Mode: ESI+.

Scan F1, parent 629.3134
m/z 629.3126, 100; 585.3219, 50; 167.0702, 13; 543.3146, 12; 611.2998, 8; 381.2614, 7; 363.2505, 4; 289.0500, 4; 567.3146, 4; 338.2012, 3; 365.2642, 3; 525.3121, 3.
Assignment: Best ion formula, uncertain: C29H50NaO13+. Another ion of the same compound would help confirm this. Observed at 5.5 min.

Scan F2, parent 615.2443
m/z 615.2442, 100 <C33H35N4O8+ precursor>; 301.1179, 96 <C16H17N2O4+>; 319.1278, 56 <C16H19N2O5+>; 597.2329, 37 <C33H33N4O7+ (H2O lost)>; 283.1071, 32 <C16H15N2O3+>; 454.1971, 12 <C24H28N3O6+>; 436.1861, 8 <C24H26N3O5+>; 162.0549, 8 <C9H8NO2+>; 341.1132, 7 <C18H17N2O5+>; 240.1021, 7 <C15H14NO2+>; 134.0601, 6 <C8H8NO+>; 257.1285, 4 <C15H17N2O2+>; 271.1069, 4 <C15H15N2O3+>.
Assignment: Likely formula C33H34N4O8 ([M+H]+, ion C33H35N4O8+). Confidence 0.80. Observed at 5.2 min.

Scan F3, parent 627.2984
m/z 627.2974, 100 <C29H48NaO13+ precursor>; 583.3083, 72 <C28H48NaO11+ (CO2 lost)>; 541.2977, 17 <C26H46NaO10+ (C3H2O3 lost)>; 361.2351, 12 <C20H34NaO4+>; 379.2447, 7 <C20H36NaO5+>; 609.2902, 4 <C29H46NaO12+ (H2O lost)>.
Assignment: Likely formula C29H48O13 ([M+Na]+, ion C29H48NaO13+). Confidence 0.85. Observed at 5.6 min.

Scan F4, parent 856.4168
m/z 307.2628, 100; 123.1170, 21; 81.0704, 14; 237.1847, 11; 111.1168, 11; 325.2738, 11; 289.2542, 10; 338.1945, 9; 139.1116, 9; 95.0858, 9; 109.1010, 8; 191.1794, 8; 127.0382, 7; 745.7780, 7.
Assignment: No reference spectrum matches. Formula: undetermined. Fragments with one fitting formula: 123.1170 C9H15+, 111.1168 C8H15+, 109.1010 C8H13+, 95.0858 C7H11+, 81.0704 C6H9+. Observed at 5.7 min.

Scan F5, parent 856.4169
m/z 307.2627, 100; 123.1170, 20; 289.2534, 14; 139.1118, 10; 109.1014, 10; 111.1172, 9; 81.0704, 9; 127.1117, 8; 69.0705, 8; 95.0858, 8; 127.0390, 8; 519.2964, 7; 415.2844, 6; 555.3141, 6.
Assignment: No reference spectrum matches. Formula: undetermined. Fragments with one fitting formula: 123.1170 C9H15+, 111.1172 C8H15+, 109.1014 C8H13+, 95.0858 C7H11+, 81.0704 C6H9+, 69.0705 C5H9+. Observed at 5.6 min.

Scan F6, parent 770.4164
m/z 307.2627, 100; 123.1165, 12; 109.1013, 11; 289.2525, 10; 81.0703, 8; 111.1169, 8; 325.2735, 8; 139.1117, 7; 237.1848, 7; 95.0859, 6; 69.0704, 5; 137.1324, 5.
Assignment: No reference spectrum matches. Formula: undetermined. Fragments with one fitting formula: 123.1165 C9H15+, 111.1169 C8H15+, 109.1013 C8H13+, 95.0859 C7H11+, 81.0703 C6H9+, 69.0704 C5H9+. Observed at 5.4 min.

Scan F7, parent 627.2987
m/z 627.2971, 100 <C29H48NaO13+ precursor>; 583.3082, 68 <C28H48NaO11+ (CO2 lost)>; 541.2981, 12 <C26H46NaO10+ (C3H2O3 lost)>; 361.2346, 8 <C20H34NaO4+>; 379.2443, 8 <C20H36NaO5+>; 609.2859, 6 <C29H46NaO12+ (H2O lost)>; 363.2488, 5; 553.3005, 3; 147.1366, 3; 155.2024, 3; 159.1331, 3; 75.9262, 3.
Assignment: Likely formula C29H48O13 ([M+Na]+, ion C29H48NaO13+). Confidence 0.85. Observed at 5.5 min.

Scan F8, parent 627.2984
m/z 627.2975, 100 <C29H48NaO13+ precursor>; 583.3090, 60 <C28H48NaO11+ (CO2 lost)>; 541.2988, 13 <C26H46NaO10+ (C3H2O3 lost)>; 361.2357, 13 <C20H34NaO4+>; 379.2449, 7 <C20H36NaO5+>; 609.2869, 5 <C29H46NaO12+ (H2O lost)>.
Assignment: Likely formula C29H48O13 ([M+Na]+, ion C29H48NaO13+). Confidence 0.84. Observed at 5.6 min.

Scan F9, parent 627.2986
m/z 627.2970, 100 <C29H48NaO13+ precursor>; 583.3079, 64 <C28H48NaO11+ (CO2 lost)>; 541.2968, 14 <C26H46NaO10+ (C3H2O3 lost)>; 379.2466, 10; 363.2480, 6; 609.2877, 5 <C29H46NaO12+ (H2O lost)>; 523.2872, 3 <C26H44NaO9+>; 565.2975, 3 <C28H46NaO10+ (CH2O3 lost)>.
Assignment: Likely formula C29H48O13 ([M+Na]+, ion C29H48NaO13+). Confidence 0.85. Observed at 5.7 min.

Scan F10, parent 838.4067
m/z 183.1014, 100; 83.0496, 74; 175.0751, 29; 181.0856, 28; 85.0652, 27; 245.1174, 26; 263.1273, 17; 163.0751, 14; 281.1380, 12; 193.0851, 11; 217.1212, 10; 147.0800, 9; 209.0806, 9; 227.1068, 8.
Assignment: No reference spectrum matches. Formula: undetermined. Fragments with one fitting formula: 85.0652 C5H9O+, 83.0496 C5H7O+. Observed at 5.6 min.

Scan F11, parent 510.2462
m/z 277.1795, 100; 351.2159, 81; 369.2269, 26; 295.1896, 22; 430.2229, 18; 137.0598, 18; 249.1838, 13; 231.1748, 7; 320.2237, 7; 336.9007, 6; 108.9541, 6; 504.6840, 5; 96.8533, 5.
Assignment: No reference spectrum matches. Tentative formulas, best first: C27H37NNaO7+ (83% of fragment height). Precursor loses C2H8NO4P to 369.2269. Observed at 5.5 min.

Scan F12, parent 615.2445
m/z 291.1257, 100; 301.1180, 74 <C16H17N2O4+>; 615.2440, 71 <C33H35N4O8+ precursor>; 193.1587, 53 <C13H21O+>; 319.1289, 50 <C16H19N2O5+>; 597.2353, 24 <C33H33N4O7+ (H2O lost)>; 211.1694, 17 <C13H23O2+>; 283.1086, 17 <C16H15N2O3+>; 436.1890, 9; 439.2292, 9 <C30H31O3+>; 109.1018, 8 <C8H13+>; 297.1223, 8 <C17H17N2O3+>; 300.1013, 7 <C20H14NO2+>; 107.0853, 7 <C8H11+>.
Assignment: Best ion formula, uncertain: C33H35N4O8+. Confidence 0.70. Observed at 5.3 min.
Candidates for C33H34N4O8 [M+H]+, with the chance of each: COc1cc(-c2ccc(N3CCCN(c4ccc(-c5cc(OC)c(C(=O)O)c(OC)c5)cn4)CC3)nc2)cc(OC)c1C(=O)O (14%); none of these (86%)

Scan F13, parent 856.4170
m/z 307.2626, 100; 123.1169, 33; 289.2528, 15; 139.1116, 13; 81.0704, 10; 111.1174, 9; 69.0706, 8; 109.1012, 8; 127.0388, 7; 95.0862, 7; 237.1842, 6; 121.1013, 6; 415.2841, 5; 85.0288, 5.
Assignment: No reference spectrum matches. Formula: undetermined. Fragments with one fitting formula: 123.1169 C9H15+, 121.1013 C9H13+, 111.1174 C8H15+, 109.1012 C8H13+, 95.0862 C7H11+, 85.0288 C4H5O2+, 81.0704 C6H9+, 69.0706 C5H9+. Observed at 5.7 min.

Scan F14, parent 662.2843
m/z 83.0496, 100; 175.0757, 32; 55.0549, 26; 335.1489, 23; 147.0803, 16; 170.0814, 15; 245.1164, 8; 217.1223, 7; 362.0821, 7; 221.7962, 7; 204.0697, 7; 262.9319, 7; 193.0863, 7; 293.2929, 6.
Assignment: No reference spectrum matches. Formula: undetermined. Fragments with one fitting formula: 170.0814 C8H12NO3+, 83.0496 C5H7O+, 55.0549 C4H7+. Observed at 5.6 min.

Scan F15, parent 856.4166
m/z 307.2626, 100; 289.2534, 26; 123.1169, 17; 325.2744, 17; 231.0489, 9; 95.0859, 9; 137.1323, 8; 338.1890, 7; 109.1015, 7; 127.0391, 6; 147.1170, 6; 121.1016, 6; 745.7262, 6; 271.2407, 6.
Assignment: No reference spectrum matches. Formula: undetermined. Fragments with one fitting formula: 147.1170 C11H15+, 137.1323 C10H17+, 127.0391 C6H7O3+, 123.1169 C9H15+, 121.1016 C9H13+, 109.1015 C8H13+, 95.0859 C7H11+. Observed at 5.6 min.

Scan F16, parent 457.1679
m/z 457.1666, 100 <C19H30NaO11+ precursor>; 413.1769, 70 <C18H30NaO9+ (CO2 lost)>; 371.1656, 18; 165.0909, 18 <C10H13O2+>; 209.1140, 8 <C10H18NaO3+>; 395.1656, 4; 271.0418, 4 <C9H12NaO8+>; 379.3469, 3; 209.0802, 3 <C11H13O4+>.
Assignment: Likely formula C19H30O11 ([M+Na]+, ion C19H30NaO11+). Confidence 0.88. Observed at 5.5 min.

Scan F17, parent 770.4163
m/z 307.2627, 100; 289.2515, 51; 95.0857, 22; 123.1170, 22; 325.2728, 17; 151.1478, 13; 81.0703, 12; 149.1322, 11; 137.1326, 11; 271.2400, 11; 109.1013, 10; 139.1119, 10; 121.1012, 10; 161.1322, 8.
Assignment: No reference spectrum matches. Formula: undetermined. Fragments with one fitting formula: 161.1322 C12H17+, 151.1478 C11H19+, 149.1322 C11H17+, 139.1119 C9H15O+, 137.1326 C10H17+, 123.1170 C9H15+, 121.1012 C9H13+, 109.1013 C8H13+, 95.0857 C7H11+, 81.0703 C6H9+. Observed at 5.4 min.

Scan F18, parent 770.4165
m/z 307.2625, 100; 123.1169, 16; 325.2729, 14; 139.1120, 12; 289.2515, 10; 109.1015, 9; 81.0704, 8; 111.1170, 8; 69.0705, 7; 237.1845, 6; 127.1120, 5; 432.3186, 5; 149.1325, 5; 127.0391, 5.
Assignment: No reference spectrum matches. Formula: undetermined. Fragments with one fitting formula: 149.1325 C11H17+, 139.1120 C9H15O+, 127.1120 C8H15O+, 123.1169 C9H15+, 111.1170 C8H15+, 109.1015 C8H13+, 81.0704 C6H9+, 69.0705 C5H9+. Observed at 5.5 min.

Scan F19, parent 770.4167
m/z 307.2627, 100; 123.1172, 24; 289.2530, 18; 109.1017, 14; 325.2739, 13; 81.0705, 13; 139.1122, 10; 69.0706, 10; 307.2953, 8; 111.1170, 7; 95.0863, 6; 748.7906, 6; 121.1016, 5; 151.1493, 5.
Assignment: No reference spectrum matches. Formula: undetermined. Fragments with one fitting formula: 139.1122 C9H15O+, 123.1172 C9H15+, 121.1016 C9H13+, 111.1170 C8H15+, 109.1017 C8H13+, 95.0863 C7H11+, 81.0705 C6H9+, 69.0706 C5H9+. Observed at 5.5 min.

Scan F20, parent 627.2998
m/z 627.2968, 100 <C29H48NaO13+ precursor>; 583.3081, 73 <C28H48NaO11+ (CO2 lost)>; 541.2986, 14 <C26H46NaO10+ (C3H2O3 lost)>; 361.2361, 13; 379.2444, 7 <C20H36NaO5+>.
Assignment: Likely formula C29H48O13 ([M+Na]+, ion C29H48NaO13+). Confidence 0.84. Observed at 5.5 min.

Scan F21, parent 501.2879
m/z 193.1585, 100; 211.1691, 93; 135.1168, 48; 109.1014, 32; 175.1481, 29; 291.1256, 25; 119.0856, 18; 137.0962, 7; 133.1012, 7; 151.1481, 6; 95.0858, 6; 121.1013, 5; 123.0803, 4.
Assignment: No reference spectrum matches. Tentative formulas, best first: C26H45O7S+ (100% of fragment height). Fragments with one fitting formula: 151.1481 C11H19+, 137.0962 C9H13O+, 135.1168 C10H15+, 133.1012 C10H13+, 121.1013 C9H13+, 119.0856 C9H11+, 109.1014 C8H13+, 95.0858 C7H11+. Observed at 5.3 min.

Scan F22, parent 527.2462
m/z 527.2440, 100 <C24H40NaO11+ precursor>; 483.2586, 25 <C23H40NaO9+ (CO2 lost)>; 509.2345, 24 <C24H38NaO10+ (H2O lost)>; 465.2465, 8 <C23H38NaO8+ (CH2O3 lost)>; 279.1925, 6 <C15H28NaO3+>; 441.2435, 3; 423.2345, 2 <C21H36NaO7+>; 279.1603, 1 <C16H23O4+>.
Assignment: Likely formula C24H40O11 ([M+Na]+, ion C24H40NaO11+). Confidence 0.73. Observed at 5.5 min.

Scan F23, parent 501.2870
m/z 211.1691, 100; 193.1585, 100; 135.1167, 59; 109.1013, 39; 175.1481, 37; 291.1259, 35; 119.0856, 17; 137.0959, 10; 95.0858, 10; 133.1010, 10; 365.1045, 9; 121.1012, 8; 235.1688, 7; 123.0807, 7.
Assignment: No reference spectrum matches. Tentative formulas, best first: C26H45O7S+ (94% of fragment height). Fragments with one fitting formula: 135.1167 C10H15+, 133.1010 C10H13+, 123.0807 C8H11O+, 121.1012 C9H13+, 119.0856 C9H11+, 109.1013 C8H13+, 95.0858 C7H11+. Observed at 5.3 min.

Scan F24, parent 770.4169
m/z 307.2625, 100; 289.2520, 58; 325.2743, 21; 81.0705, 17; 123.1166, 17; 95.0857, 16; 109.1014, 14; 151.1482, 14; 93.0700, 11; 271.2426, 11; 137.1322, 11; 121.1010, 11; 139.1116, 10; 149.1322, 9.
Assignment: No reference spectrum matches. Formula: undetermined. Fragments with one fitting formula: 151.1482 C11H19+, 149.1322 C11H17+, 137.1322 C10H17+, 123.1166 C9H15+, 121.1010 C9H13+, 109.1014 C8H13+, 95.0857 C7H11+, 93.0700 C7H9+, 81.0705 C6H9+. Observed at 5.4 min.

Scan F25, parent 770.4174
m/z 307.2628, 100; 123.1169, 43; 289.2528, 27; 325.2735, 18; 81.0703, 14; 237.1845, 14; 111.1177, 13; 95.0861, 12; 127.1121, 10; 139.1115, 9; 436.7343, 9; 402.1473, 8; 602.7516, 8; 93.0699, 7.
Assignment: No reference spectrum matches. Formula: undetermined. Fragments with one fitting formula: 127.1121 C8H15O+, 123.1169 C9H15+, 111.1177 C8H15+, 95.0861 C7H11+, 93.0699 C7H9+, 81.0703 C6H9+. Observed at 5.5 min.

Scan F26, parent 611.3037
m/z 611.3028, 100 <C29H48NaO12+ precursor>; 567.3126, 54 <C28H48NaO10+ (CO2 lost)>; 593.2921, 19 <C29H46NaO11+ (H2O lost)>; 345.2382, 13; 289.0531, 13 <C9H14NaO9+>; 303.0494, 9; 549.3029, 8 <C28H46NaO9+ (CH2O3 lost)>; 347.2509, 7; 525.3021, 6 <C26H46NaO9+ (C3H2O3 lost)>; 245.0627, 5 <C8H14NaO7+>; 412.7699, 5; 386.9359, 5; 137.1328, 5 <C10H17+>; 81.0706, 5 <C6H9+>.
Assignment: Likely formula C29H48O12 ([M+Na]+, ion C29H48NaO12+). Confidence 0.87. Observed at 5.5 min.

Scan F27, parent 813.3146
m/z 813.3123, 100 <C36H54NaO19+ precursor>; 769.3243, 63 <C35H54NaO17+ (CO2 lost)>; 727.3134, 37 <C33H52NaO16+ (C3H2O3 lost)>; 491.1897, 10; 382.8886, 8; 299.2563, 8; 305.7109, 8; 500.3538, 7; 339.8409, 7; 57.9723, 6; 58.9349, 6.
Assignment: Likely formula C36H54O19 ([M+Na]+, ion C36H54NaO19+). Another ion of the same compound would help confirm this. Confidence 0.89. Observed at 5.8 min.

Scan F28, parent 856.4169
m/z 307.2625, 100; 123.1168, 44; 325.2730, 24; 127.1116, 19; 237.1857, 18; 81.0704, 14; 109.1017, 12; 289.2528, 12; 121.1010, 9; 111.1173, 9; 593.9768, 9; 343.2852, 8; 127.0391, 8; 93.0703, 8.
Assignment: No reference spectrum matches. Formula: undetermined. Fragments with one fitting formula: 127.0391 C6H7O3+, 123.1168 C9H15+, 121.1010 C9H13+, 111.1173 C8H15+, 109.1017 C8H13+, 93.0703 C7H9+, 81.0704 C6H9+. Observed at 5.7 min.

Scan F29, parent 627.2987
m/z 627.2972, 100 <C29H48NaO13+ precursor>; 583.3077, 62 <C28H48NaO11+ (CO2 lost)>; 379.2440, 13 <C20H36NaO5+>; 609.2879, 12 <C29H46NaO12+ (H2O lost)>; 541.2964, 10 <C26H46NaO10+ (C3H2O3 lost)>; 363.2510, 6 <C20H36NaO4+>; 355.3418, 5; 183.1743, 5 <C12H23O+>; 217.2214, 4; 131.8773, 4; 108.0427, 4.
Assignment: Likely formula C29H48O13 ([M+Na]+, ion C29H48NaO13+). Confidence 0.83. Observed at 5.7 min.

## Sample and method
Organism or sample type: Senecio
Acquired on: Orbitrap Fusion
Material: leaf
Setting: botanical garden, adult live plants
Dataset: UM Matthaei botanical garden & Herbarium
Keywords: Plant peptides
Repository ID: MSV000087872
